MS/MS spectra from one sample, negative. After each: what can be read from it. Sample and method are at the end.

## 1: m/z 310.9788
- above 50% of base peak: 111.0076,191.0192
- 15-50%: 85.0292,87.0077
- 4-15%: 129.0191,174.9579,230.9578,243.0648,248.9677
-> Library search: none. Candidate ion formulas, none certain: C10H8BrN4O3- 0.30. The spectrum may be mixed. It comes off at 2.0 min. CE 40.

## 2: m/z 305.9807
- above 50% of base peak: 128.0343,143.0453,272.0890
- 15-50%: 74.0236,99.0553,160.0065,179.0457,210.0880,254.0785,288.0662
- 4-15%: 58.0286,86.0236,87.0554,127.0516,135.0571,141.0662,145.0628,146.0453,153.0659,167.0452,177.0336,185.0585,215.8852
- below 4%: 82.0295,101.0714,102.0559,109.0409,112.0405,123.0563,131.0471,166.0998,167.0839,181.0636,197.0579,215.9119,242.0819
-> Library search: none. No formula scored well. The spectrum may be mixed. It comes off at 2.0 min. CE 40.

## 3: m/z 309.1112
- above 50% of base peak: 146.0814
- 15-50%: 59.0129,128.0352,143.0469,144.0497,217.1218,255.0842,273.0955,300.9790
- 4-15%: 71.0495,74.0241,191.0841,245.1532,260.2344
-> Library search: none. No formula scored well. The spectrum may be mixed. It comes off at 2.0 min. CE 40.

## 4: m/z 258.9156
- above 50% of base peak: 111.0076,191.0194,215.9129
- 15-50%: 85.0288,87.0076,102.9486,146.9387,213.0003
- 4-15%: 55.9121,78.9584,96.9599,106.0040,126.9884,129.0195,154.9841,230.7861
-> Likely inorganic or metal-containing ion. A better scan would help confirm this. The spectrum may be mixed. It comes off at 2.0 min. CE 40.

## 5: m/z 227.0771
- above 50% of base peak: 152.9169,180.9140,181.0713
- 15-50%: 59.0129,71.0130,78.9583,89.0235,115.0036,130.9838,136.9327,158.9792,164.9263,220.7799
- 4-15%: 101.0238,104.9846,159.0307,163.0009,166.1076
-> Composition C7H15O8-; not identified further. The spectrum may be mixed. It comes off at 2.0 min. CE 40.

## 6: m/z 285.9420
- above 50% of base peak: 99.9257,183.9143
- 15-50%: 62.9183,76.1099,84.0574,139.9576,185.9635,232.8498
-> Likely inorganic or metal-containing ion. It comes off at 2.0 min. CE 40.

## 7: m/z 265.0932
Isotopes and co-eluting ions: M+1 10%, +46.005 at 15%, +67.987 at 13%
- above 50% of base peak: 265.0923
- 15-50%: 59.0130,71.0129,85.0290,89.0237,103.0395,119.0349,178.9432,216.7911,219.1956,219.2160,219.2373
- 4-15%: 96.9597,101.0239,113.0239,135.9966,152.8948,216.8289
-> Composition C10H17O8-; not identified further. It comes off at 2.0 min. CE 40.

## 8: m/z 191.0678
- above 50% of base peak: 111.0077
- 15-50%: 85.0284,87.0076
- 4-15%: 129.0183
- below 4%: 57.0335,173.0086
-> Best ion formula, uncertain: C6H11N2O5-. The spectrum may be mixed. It comes off at 2.0 min. CE 40.
Assigned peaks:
  85.0284 = C4H5O2- (loss of C2H6N2O3)
  87.0076 = C3H3O3- (loss of C3H8N2O2)
  111.0077 = C5H3O3- (loss of CH8N2O2)
  129.0183 = C5H5O4- (loss of CH6N2O)

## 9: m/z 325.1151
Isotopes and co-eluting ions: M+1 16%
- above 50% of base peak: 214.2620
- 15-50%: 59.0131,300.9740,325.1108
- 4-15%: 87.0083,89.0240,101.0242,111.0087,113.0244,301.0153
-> Best ion formula, uncertain: C12H21O10-. A better scan would help confirm this. Some main peaks are unassigned, so the spectrum may be mixed. It comes off at 2.0 min. CE 40.

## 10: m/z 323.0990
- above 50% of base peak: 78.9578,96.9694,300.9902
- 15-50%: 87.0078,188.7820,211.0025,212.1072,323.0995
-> Best ion formula, uncertain: C12H19O10-. A better scan would help confirm this. Some main peaks are unassigned, so the spectrum may be mixed. The spectrum may be mixed. It comes off at 2.0 min. CE 40.

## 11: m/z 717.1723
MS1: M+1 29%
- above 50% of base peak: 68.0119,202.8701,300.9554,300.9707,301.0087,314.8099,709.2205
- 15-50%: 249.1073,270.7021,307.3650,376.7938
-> Best ion formula, uncertain: C24H36F3O21-. Another ion of the same compound would help confirm this. Some main peaks are unassigned, so the spectrum may be mixed. It comes off at 2.0 min. CE 40.

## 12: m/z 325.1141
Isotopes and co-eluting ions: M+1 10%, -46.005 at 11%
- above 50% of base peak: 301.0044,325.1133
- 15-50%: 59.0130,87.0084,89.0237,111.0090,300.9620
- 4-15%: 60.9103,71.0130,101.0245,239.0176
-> Best ion formula, uncertain: C12H21O10-. A better scan would help confirm this. It comes off at 2.1 min. CE 40.

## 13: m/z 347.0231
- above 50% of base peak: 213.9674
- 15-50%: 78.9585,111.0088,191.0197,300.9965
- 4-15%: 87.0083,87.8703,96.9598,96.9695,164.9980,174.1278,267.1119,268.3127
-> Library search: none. No formula scored well. The spectrum may be mixed. It comes off at 2.1 min. CE 40.

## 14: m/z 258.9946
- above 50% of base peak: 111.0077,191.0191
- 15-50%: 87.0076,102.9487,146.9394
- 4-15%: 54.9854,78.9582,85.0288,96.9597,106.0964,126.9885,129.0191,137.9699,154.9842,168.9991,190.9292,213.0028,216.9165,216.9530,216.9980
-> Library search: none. No formula scored well. The spectrum may be mixed. It comes off at 2.1 min. CE 40.

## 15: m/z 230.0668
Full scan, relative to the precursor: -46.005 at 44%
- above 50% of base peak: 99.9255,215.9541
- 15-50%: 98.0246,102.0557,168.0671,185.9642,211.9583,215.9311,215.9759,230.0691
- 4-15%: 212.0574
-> Best ion formula, uncertain: C9H12NO6-. A better scan would help confirm this. Some main peaks are unassigned, so the spectrum may be mixed. It comes off at 2.1 min. CE 40.

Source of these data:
Organism: Triticum aestivum
Instrument: Thermo Q Exactive HF-X Orbitrap
Strain: Zhengmai 7698
Material: grain
Extract: 80% methanol
Method: negative polarity, C18
Sample metadata: sample source: wheat grains; cultivar: ZM7698
Project: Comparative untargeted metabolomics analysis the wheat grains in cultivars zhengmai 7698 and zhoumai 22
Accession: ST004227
